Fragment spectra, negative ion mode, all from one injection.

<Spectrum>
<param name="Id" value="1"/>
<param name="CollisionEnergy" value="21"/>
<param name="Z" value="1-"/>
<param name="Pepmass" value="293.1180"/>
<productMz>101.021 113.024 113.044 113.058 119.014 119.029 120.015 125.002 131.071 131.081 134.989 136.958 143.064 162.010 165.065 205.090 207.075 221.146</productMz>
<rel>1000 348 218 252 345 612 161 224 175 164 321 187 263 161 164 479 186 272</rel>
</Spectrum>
Fragments with one fitting formula: 131.071 C6H11O3-, 113.024 C5H5O3-. Possible markers: 113.024 (hexuronic acid or hexose fragment). RT = 549 s

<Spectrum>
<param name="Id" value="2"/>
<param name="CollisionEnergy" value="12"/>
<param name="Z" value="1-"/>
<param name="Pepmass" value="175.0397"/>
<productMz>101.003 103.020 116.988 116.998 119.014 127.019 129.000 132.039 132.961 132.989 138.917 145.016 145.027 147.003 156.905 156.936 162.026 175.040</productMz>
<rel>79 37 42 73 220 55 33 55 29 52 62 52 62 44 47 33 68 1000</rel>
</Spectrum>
Best ion formula, uncertain: C10H7O3-. This scan alone may not settle the call. RT = 553 s

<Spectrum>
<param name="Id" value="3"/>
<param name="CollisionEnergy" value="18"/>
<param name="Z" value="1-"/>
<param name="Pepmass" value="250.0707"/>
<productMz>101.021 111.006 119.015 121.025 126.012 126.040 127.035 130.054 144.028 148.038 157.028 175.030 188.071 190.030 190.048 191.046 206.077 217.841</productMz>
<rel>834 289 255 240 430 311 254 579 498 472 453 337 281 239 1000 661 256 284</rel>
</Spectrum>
Best ion formula, uncertain: C12H12NO5-. Some main peaks are unassigned, so the spectrum may be mixed. RT = 554 s

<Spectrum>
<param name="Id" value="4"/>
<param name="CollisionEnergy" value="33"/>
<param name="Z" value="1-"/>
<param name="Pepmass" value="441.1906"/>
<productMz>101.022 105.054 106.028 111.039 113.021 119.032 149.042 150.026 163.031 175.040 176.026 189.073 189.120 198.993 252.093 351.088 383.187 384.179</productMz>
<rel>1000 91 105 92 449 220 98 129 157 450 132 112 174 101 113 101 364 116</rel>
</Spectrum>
Fragments with one fitting formula: 105.054 C4H9O3-. RT = 557 s

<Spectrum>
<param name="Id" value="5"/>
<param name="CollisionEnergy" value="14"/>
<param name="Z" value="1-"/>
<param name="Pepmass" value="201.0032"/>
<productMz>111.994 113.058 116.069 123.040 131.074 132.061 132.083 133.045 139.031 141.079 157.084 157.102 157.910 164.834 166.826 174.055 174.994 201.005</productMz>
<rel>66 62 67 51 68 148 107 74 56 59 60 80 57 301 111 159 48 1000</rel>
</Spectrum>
Not annotated. RT = 561 s

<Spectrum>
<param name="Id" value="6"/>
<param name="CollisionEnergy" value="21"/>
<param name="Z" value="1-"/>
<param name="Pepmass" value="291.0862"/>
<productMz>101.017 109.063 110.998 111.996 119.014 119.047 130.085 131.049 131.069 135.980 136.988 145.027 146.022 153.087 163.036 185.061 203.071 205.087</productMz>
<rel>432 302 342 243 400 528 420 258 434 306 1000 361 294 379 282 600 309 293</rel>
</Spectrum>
Losses from the precursor: C3H2O3 to 205.087. RT = 570 s

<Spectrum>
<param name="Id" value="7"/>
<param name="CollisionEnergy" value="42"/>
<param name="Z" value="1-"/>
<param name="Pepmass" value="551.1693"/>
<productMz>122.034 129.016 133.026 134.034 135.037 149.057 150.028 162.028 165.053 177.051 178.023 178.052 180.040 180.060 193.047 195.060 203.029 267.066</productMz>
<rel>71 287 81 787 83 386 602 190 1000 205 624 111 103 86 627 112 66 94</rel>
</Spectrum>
Fragments with one fitting formula: 122.034 C5H4N3O-. Ranked ion formulas (unconfirmed): C29H26F3N4O2S- (score 0.25, explains 100%). RT = 589 s

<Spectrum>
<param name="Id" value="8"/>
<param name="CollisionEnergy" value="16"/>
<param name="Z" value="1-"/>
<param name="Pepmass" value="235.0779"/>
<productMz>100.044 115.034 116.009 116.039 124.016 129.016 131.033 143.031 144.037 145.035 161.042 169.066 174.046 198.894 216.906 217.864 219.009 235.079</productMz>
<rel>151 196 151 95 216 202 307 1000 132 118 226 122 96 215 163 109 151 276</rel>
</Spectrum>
Unassigned. RT = 606 s

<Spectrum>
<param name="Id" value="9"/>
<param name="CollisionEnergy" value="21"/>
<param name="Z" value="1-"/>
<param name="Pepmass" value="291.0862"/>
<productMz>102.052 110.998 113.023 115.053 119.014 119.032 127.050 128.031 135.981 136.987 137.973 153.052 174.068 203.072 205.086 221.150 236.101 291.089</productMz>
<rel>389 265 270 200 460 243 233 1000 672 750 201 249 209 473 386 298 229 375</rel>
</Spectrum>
Losses from the precursor: C3H2O3 to 205.086. Fragments with one fitting formula: 127.050 C5H7N2O2-, 113.023 C5H5O3-. Possible markers: 113.023 (hexuronic acid or hexose fragment). RT = 611 s

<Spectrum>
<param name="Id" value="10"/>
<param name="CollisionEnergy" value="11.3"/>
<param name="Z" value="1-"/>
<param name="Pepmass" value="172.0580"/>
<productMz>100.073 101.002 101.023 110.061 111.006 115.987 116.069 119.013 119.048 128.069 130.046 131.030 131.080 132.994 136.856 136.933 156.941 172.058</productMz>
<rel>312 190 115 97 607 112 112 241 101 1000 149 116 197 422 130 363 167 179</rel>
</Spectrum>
Losses from the precursor: CO2 to 128.069. RT = 613 s

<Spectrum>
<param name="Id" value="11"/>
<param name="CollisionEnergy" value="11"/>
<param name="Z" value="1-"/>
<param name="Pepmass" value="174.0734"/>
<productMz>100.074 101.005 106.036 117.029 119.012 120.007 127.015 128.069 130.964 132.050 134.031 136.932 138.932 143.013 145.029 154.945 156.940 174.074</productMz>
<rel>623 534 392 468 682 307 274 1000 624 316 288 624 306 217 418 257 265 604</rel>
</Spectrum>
Losses from the precursor: CH2O2 to 128.069, C2H2O3 to 100.074. RT = 613 s

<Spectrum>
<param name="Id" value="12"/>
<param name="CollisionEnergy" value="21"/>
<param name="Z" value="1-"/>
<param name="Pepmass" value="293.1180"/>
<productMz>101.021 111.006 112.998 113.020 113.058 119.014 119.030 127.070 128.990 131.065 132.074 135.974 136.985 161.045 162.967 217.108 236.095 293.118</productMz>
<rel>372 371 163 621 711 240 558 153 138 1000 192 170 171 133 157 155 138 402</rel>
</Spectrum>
Losses from the precursor: C6H10O5 to 131.065. RT = 621 s

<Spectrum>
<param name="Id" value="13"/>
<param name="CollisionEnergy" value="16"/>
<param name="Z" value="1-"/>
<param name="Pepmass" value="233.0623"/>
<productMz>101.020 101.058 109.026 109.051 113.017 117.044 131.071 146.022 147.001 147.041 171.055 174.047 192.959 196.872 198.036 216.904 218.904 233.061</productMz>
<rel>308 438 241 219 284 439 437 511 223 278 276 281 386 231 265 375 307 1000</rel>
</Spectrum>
Losses from the precursor: C5H8O4 to 101.020. Fragments with one fitting formula: 131.071 C6H11O3-. RT = 637 s

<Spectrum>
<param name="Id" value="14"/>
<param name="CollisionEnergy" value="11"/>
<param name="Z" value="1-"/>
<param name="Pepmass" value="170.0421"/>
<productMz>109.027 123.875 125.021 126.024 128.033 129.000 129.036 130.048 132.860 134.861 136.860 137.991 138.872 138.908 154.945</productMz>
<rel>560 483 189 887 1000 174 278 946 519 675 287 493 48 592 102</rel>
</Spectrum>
Losses from the precursor: C2H2O to 128.033, CH3NO to 125.021. RT = 645 s

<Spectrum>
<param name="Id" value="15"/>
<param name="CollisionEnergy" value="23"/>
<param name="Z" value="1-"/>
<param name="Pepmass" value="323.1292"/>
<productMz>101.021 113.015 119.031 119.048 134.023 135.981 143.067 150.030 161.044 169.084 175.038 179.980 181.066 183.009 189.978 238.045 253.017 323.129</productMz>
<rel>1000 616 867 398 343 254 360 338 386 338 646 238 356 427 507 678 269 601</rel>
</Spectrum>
Losses from the precursor: C6H12O6 to 143.067. RT = 647 s

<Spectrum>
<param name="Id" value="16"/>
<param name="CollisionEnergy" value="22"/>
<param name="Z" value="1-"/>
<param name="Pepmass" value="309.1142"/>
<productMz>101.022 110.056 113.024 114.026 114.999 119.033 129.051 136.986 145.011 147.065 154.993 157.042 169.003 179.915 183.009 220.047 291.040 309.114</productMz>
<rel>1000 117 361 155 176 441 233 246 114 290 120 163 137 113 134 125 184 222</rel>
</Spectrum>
Losses from the precursor: C6H12O6 to 129.051. Fragments with one fitting formula: 113.024 C5H5O3-. Possible markers: 113.024 (hexuronic acid or hexose fragment). RT = 648 s

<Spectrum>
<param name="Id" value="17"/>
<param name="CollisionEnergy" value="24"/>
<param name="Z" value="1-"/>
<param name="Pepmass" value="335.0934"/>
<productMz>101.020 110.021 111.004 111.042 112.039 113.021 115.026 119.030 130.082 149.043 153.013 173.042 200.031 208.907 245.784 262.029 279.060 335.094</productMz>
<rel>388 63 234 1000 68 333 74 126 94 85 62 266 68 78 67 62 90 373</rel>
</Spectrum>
Losses from the precursor: C6H10O5 to 173.042. Fragments with one fitting formula: 112.039 C5H6NO2-. RT = 663 s

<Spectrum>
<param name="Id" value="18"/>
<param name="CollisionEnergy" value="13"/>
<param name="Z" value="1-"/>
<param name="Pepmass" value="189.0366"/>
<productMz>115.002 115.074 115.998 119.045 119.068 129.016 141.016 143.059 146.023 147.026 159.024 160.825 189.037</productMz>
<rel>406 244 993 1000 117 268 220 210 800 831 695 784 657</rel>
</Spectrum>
Losses from the precursor: C2H2O to 147.026, C2H4O2 to 129.016. Fragments with one fitting formula: 115.002 C4H3O4-. RT = 675 s

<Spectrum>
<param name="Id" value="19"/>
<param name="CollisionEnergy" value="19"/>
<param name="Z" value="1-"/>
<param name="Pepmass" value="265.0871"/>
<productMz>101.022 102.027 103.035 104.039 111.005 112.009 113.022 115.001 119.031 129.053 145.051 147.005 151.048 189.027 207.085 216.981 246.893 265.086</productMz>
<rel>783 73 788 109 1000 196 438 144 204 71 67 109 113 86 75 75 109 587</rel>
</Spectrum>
Losses from the precursor: C6H10O4 to 119.031, C6H10O5 to 103.035. RT = 699 s

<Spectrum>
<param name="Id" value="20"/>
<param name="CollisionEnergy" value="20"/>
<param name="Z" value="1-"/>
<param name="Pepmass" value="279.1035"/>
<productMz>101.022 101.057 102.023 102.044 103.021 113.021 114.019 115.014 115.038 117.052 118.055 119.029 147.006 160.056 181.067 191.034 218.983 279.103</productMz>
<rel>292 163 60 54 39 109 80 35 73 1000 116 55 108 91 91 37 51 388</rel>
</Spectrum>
Losses from the precursor: C6H10O5 to 117.052. RT = 709 s

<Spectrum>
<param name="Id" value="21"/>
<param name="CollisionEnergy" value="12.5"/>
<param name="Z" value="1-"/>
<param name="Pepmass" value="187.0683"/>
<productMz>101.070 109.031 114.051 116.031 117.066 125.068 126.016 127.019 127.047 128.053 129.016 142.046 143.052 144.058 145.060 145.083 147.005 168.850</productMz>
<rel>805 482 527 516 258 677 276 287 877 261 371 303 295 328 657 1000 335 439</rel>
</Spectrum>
Losses from the precursor: CH3NO to 142.046, C2H4O2 to 127.047. Fragments with one fitting formula: 145.060 C5H9N2O3-, 117.066 C4H9N2O2-, 101.070 C4H9N2O-. RT = 720 s

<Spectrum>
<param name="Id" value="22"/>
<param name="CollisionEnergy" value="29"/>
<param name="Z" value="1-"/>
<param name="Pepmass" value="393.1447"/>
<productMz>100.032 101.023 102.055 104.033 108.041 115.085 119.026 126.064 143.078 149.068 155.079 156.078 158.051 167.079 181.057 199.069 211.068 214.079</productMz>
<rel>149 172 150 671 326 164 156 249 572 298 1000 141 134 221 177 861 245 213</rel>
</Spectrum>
Fragments with one fitting formula: 102.055 C4H8NO2-, 101.023 C4H5O3-. RT = 728 s

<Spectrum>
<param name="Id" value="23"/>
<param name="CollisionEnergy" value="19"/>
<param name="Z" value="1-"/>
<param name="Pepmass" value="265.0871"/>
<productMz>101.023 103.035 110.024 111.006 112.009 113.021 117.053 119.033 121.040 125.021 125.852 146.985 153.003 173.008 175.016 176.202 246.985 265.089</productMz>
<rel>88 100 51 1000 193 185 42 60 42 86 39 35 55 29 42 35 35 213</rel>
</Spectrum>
Fragments with one fitting formula: 101.023 C4H5O3-. RT = 729 s

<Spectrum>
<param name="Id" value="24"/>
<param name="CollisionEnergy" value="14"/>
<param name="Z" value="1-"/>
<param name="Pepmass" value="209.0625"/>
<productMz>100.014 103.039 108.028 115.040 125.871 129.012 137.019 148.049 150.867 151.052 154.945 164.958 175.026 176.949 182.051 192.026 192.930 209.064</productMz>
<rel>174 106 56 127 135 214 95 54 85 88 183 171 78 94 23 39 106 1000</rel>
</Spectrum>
Losses from the precursor: HCN to 182.051. RT = 736 s

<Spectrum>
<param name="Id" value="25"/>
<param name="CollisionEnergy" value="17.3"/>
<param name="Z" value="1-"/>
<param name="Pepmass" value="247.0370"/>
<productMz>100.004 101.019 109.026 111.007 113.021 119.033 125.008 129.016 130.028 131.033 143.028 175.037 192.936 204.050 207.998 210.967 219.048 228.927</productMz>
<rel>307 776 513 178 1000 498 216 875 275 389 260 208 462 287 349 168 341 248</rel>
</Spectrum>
Fragments with one fitting formula: 111.007 C5H3O3-, 100.004 C3H2NO3-. RT = 744 s

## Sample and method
Organism: Homo sapiens
Acquired on: Agilent 6550 QTOF
Preparation in this study: Chloroform-methanol (2:1) extraction split into aqueous and organic fractions, reconstituted in methanol-water with reserpine internal standard; HILIC and RPLC on Agilent 6550 Q-TOF, positive and negative ionization.
Material: follicular fluid
Clinical group: unexplained infertility
Method: HILIC negative mode
This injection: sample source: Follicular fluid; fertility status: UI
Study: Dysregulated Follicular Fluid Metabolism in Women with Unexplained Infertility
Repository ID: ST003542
